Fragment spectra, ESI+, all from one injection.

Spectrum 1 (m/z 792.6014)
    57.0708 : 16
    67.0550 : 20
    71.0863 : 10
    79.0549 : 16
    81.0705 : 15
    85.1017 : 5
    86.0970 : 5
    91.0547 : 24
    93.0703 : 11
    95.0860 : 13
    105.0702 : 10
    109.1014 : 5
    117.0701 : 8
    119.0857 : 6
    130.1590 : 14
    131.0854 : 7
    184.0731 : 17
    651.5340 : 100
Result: Fragments with one fitting formula: 131.0854 C10H11+, 130.1590 C8H20N+, 119.0857 C9H11+, 117.0701 C9H9+, 105.0702 C8H9+, 95.0860 C7H11+, 93.0703 C7H9+, 91.0547 C7H7+, 86.0970 C5H12N+, 85.1017 C6H13+, 81.0705 C6H9+, 79.0549 C6H7+, 71.0863 C5H11+, 67.0550 C5H7+, 57.0708 C4H9+. Often a marker: 91.0547 (benzyl or tropylium); isomers are possible. Formula: undetermined. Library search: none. The spectrum may be mixed. RT 9.6 min. CE 40.

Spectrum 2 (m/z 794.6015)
    57.0707 : 13 = C4H9+
    67.0550 : 19 = C5H7+
    69.0706 : 8 = C5H9+
    71.0862 : 8 = C5H11+
    79.0548 : 14 = C6H7+
    81.0704 : 17 = C6H9+
    86.0969 : 14 = C5H12N+
    91.0547 : 24 = C7H7+
    93.0703 : 10 = C7H9+
    95.0859 : 15 = C7H11+
    105.0701 : 10 = C8H9+
    109.1014 : 5 = C8H13+
    117.0700 : 7 = C9H9+
    119.0856 : 7 = C9H11+
    124.9998 : 10 = C2H6O4P+
    131.0855 : 8 = C10H11+
    184.0730 : 46 = C5H15NO4P+
    653.5487 : 100
Result: Likely the lipid PC O-38:5 (C46H84NO7P, [M+H]+). A better scan would help confirm this. The spectrum may be mixed. RT 9.8 min. CE 40.

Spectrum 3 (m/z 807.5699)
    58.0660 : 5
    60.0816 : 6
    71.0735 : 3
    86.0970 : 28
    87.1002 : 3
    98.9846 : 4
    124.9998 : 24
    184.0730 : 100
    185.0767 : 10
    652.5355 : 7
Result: Likely the lipid PC 38:6 (C46H80NO8P, [M+H]+). What was isolated is the M+1 isotope of that ion. RT 9.6 min. CE 40.

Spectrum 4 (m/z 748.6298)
    60.0816 : 6 = C3H10N+
    71.0737 : 4
    86.0969 : 29 = C5H12N+
    98.9844 : 4
    124.9998 : 20 = C2H6O4P+
    184.0730 : 100
    185.0766 : 11
    186.0772 : 10
    385.2727 : 3
Result: A weak lead: SM 36:1;O2, C41H83N2O6P, [M+NH4]+. Another ion of the same compound would help confirm this. The spectrum may be mixed. RT 9.7 min. CE 40.

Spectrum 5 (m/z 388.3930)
    58.0659 : 32 = C3H8N+
    70.0860 : 3
    88.1127 : 6 = C5H14N+
    89.0602 : 10
    91.0547 : 76 = C7H7+
    102.1279 : 4 = C6H16N+
    119.0855 : 36 = C9H11+
    133.0855 : 6
    268.3004 : 4 = C18H38N+ (C9H12 lost)
    296.3297 : 19
    371.2254 : 4
    388.3927 : 100 = precursor
Result: Likely N-Benzyldimethylstearyl ammonium, CCCCCCCCCCCCCCCCCC[N+](C)(C)Cc1ccccc1 or a close isomer (C27H50N, [M]+). Likely class: Benzene and substituted derivatives. RT 9.5 min. CE 40.
Structure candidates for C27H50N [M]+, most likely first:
  N-Benzyldimethylstearyl ammonium, CCCCCCCCCCCCCCCCCC[N+](C)(C)Cc1ccccc1 0.80
  hexadecyl-dimethyl-(1-phenylpropan-2-yl)azanium, CCCCCCCCCCCCCCCC[N+](C)(C)C(C)Cc1ccccc1 0.12
  none of these 0.08

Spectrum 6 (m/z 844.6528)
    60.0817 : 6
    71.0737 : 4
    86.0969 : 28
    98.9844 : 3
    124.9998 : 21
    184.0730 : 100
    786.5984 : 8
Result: Fragments with one fitting formula: 86.0969 C5H12N+, 60.0817 C3H10N+. Formula: undetermined. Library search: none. RT 9.6 min. CE 40.

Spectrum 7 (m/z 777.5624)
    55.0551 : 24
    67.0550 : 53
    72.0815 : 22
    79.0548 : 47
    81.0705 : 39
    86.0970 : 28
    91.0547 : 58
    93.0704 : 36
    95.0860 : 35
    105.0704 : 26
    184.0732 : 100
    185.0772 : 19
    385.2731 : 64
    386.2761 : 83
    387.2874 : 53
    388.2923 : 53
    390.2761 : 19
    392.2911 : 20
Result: Ion formula probably C45H79NO7P+. Likely class: Glycerophospholipids. What was isolated is the M+1 isotope of that ion. RT 9.6 min. CE 40.

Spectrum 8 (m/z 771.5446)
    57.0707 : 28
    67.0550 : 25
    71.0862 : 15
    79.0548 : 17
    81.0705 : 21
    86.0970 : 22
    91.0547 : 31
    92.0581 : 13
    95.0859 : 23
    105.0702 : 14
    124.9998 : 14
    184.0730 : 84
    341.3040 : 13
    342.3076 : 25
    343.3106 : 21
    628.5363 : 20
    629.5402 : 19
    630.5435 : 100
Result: Fragments with one fitting formula: 105.0702 C8H9+, 95.0859 C7H11+, 91.0547 C7H7+, 86.0970 C5H12N+, 81.0705 C6H9+, 79.0548 C6H7+, 71.0862 C5H11+, 67.0550 C5H7+, 57.0707 C4H9+. Often a marker: 91.0547 (benzyl or tropylium); isomers are possible. Formula: undetermined. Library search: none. The spectrum may be mixed. RT 9.8 min. CE 40.

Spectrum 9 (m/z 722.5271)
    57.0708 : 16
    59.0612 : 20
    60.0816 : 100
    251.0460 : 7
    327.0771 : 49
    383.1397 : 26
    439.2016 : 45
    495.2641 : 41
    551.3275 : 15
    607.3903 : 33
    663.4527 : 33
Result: Fragments with one fitting formula: 60.0816 C3H10N+, 59.0612 C2H7N2+, 57.0708 C4H9+. Formula: undetermined. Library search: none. RT 9.6 min. CE 40.

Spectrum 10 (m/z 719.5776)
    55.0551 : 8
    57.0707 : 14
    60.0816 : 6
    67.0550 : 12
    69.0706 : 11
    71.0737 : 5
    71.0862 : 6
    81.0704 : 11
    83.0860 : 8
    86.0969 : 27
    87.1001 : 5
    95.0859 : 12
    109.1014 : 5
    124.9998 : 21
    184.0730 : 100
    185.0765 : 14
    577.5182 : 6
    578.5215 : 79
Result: [M+H]+ of PC O-32:1, C40H80NO7P. What was isolated is the M+1 isotope of that ion. The spectrum may be mixed. RT 9.7 min. CE 40.

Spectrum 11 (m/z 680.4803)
    57.0708 : 37 = C4H9+
    91.0546 : 6 = C7H7+
    147.1167 : 5 = C11H15+
    233.0355 : 4
    251.0460 : 14 = C12H12O4P+
    327.0772 : 98 = C18H16O4P+
    383.1396 : 64 = C22H24O4P+
    439.2017 : 100
    495.2637 : 86
    551.3275 : 36 = C34H48O4P+ (C8H19N lost)
    607.3899 : 67 = C38H56O4P+ (C4H11N lost)
    663.4527 : 51 = C42H64O4P+ (NH3 lost)
    663.5640 : 3
Result: Ion formula probably C42H67NO4P+. Likely class: Organic phosphoric acids and derivatives. RT 9.6 min. CE 40.

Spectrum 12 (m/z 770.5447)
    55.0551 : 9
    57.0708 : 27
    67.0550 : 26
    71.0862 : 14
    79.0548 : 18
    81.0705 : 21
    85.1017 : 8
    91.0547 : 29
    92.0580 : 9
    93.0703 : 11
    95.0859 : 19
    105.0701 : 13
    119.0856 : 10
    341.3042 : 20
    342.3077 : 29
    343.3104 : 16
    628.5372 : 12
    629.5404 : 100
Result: Fragments with one fitting formula: 119.0856 C9H11+, 105.0701 C8H9+, 95.0859 C7H11+, 93.0703 C7H9+, 91.0547 C7H7+, 85.1017 C6H13+, 81.0705 C6H9+, 79.0548 C6H7+, 71.0862 C5H11+, 67.0550 C5H7+, 57.0708 C4H9+, 55.0551 C4H7+. Often a marker: 91.0547 (benzyl or tropylium); isomers are possible. Formula: undetermined. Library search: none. The spectrum may be mixed. RT 9.8 min. CE 40.

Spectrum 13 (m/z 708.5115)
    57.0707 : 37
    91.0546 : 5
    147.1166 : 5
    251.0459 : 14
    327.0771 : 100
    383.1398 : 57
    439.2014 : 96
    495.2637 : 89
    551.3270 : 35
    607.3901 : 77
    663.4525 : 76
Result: Fragments with one fitting formula: 147.1166 C11H15+, 57.0707 C4H9+. Formula: undetermined. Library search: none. RT 9.6 min. CE 40.

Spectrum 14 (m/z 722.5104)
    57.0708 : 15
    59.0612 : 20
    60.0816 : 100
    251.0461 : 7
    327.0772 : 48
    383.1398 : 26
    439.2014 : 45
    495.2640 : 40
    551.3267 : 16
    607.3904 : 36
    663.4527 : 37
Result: Composition C43H73KNO5+; not identified further. Another ion of the same compound would help confirm this. Much of the strong signal is not assigned to this ion. The spectrum may be mixed. RT 9.6 min. CE 40.

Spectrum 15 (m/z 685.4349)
    67.0551 : 25 = C5H7+
    79.0547 : 13 = C6H7+
    81.0704 : 18 = C6H9+
    91.0546 : 17 = C7H7+
    93.0703 : 11 = C7H9+
    95.0858 : 19 = C7H11+
    105.0701 : 8 = C8H9+
    107.0857 : 9 = C8H11+
    109.1016 : 7 = C8H13+
    117.0700 : 11 = C9H9+
    119.0854 : 7 = C9H11+
    121.1011 : 8 = C9H13+
    131.0857 : 13 = C10H11+
    337.2733 : 13
    338.2764 : 18
    387.2889 : 11
    388.2908 : 14
    685.4343 : 100 = precursor
Result: [M+Na]+ of C42H63O4P; best candidate, uncertain: Tris(2,4-di-tert-butylphenyl)phosphate, CC(C)(C)c1ccc(OP(=O)(Oc2ccc(C(C)(C)C)cc2C(C)(C)C)Oc2ccc(C(C)(C)C)cc2C(C)(C)C)c(C(C)(C)C)c1. Likely class: Organic phosphoric acids and derivatives. Another ion of the same compound would help confirm this. The spectrum may be mixed. RT 9.6 min. CE 40.

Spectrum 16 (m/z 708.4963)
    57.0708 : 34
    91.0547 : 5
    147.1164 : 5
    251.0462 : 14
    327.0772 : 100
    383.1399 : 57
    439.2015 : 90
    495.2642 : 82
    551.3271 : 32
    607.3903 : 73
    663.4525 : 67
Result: Fragments with one fitting formula: 91.0547 C7H7+, 57.0708 C4H9+. Formula: undetermined. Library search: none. The spectrum may be mixed. RT 9.6 min. CE 40.

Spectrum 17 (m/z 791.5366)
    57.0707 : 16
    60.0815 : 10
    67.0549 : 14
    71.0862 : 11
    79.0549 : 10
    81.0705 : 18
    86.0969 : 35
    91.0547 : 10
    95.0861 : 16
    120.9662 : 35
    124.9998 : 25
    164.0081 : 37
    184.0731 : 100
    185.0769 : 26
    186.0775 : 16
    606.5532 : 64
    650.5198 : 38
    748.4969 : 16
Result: Ion formula probably C45H77NO8P+. What was isolated is the M+1 isotope of that ion. The spectrum may be mixed. RT 9.7 min. CE 40.

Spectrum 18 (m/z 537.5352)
    57.0707 : 3
    281.2945 : 29 = C18H37N2+
    282.2784 : 100 = C18H36NO+
    299.3047 : 26
    537.5340 : 12 = precursor
Result: Tentatively N-[2-(hexadecanoylamino)ethyl]hexadecanamide, CCCCCCCCCCCCCCCC(=O)NCCNC(=O)CCCCCCCCCCCCCCC or a related isomer (C34H68N2O2, [M+H]+). Likely class: Fatty Acyls. RT 9.8 min. CE 40.
Structure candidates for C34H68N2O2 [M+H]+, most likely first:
  N-[2-(hexadecanoylamino)ethyl]hexadecanamide, CCCCCCCCCCCCCCCC(=O)NCCNC(=O)CCCCCCCCCCCCCCC 0.47
  2-hexyl-N-[2-(2-hexyldecanoylamino)ethyl]decanamide, CCCCCCCCC(CCCCCC)C(=O)NCCNC(=O)C(CCCCCC)CCCCCCCC 0.04
  none of these 0.49

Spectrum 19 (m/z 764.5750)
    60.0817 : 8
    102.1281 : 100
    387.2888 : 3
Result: Fragments with one fitting formula: 102.1281 C6H16N+, 60.0817 C3H10N+. Formula: undetermined. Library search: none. RT 9.7 min. CE 40.

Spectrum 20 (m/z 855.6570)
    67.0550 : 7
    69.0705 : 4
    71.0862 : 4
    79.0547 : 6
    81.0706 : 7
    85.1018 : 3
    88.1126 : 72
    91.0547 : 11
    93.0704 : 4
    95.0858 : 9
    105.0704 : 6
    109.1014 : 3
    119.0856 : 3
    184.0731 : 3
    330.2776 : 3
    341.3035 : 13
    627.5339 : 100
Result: Fragments with one fitting formula: 105.0704 C8H9+, 95.0858 C7H11+, 91.0547 C7H7+, 88.1126 C5H14N+, 81.0706 C6H9+, 79.0547 C6H7+, 67.0550 C5H7+. Formula: undetermined. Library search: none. RT 9.7 min. CE 40.

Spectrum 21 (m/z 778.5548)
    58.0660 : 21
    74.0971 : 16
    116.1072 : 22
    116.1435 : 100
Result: Ion formula probably C45H79NO7P+. What was isolated is the M+2 isotope of that ion. The spectrum may be mixed. RT 9.6 min. CE 40.

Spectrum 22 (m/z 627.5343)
    55.0551 : 16 = C4H7+
    57.0707 : 45 = C4H9+
    67.0550 : 50 = C5H7+
    69.0706 : 17 = C5H9+
    71.0862 : 27 = C5H11+
    79.0548 : 35 = C6H7+
    81.0704 : 45 = C6H9+
    85.1017 : 15 = C6H13+
    91.0547 : 67 = C7H7+
    93.0703 : 24 = C7H9+
    95.0859 : 45 = C7H11+
    105.0701 : 33 = C8H9+
    109.1014 : 16 = C8H13+
    119.0856 : 25 = C9H11+
    133.1010 : 14 = C10H13+
    203.1790 : 15 = C15H23+
    341.3042 : 100 = C21H41O3+
    627.5337 : 62 = precursor
Result: Ion formula probably C41H71O4+. RT 9.7 min. CE 40.

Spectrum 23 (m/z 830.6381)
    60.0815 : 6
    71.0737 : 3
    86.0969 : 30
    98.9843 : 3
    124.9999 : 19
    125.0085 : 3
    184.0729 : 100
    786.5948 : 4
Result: Fragments with one fitting formula: 86.0969 C5H12N+, 60.0815 C3H10N+. Formula: undetermined. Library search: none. RT 9.7 min. CE 40.

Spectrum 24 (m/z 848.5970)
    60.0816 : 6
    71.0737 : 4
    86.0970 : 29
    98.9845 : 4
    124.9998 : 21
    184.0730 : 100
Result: Fragments with one fitting formula: 86.0970 C5H12N+, 60.0816 C3H10N+. Formula: undetermined. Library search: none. The spectrum may be mixed. RT 9.6 min. CE 40.

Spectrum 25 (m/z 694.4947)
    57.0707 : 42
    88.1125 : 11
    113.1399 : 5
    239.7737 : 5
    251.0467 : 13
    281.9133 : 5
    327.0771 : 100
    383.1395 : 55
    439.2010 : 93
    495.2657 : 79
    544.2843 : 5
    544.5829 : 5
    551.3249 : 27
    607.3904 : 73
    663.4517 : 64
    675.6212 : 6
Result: Fragments with one fitting formula: 88.1125 C5H14N+, 57.0707 C4H9+. Candidate ion formulas, none certain: C36H72NO9S+ (score 0.08, explains 84%). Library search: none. RT 9.5 min. CE 40.

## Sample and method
Species: Mus musculus
Mass spectrometer: Thermo Q Exactive Plus Orbitrap
Genotype: Fgf21 floxed control (wild type)
Material: heart
Time: 2 weeks post-surgery
Method: positive ion mode, reversed phase C18
Treatment: sham surgery (control)
Run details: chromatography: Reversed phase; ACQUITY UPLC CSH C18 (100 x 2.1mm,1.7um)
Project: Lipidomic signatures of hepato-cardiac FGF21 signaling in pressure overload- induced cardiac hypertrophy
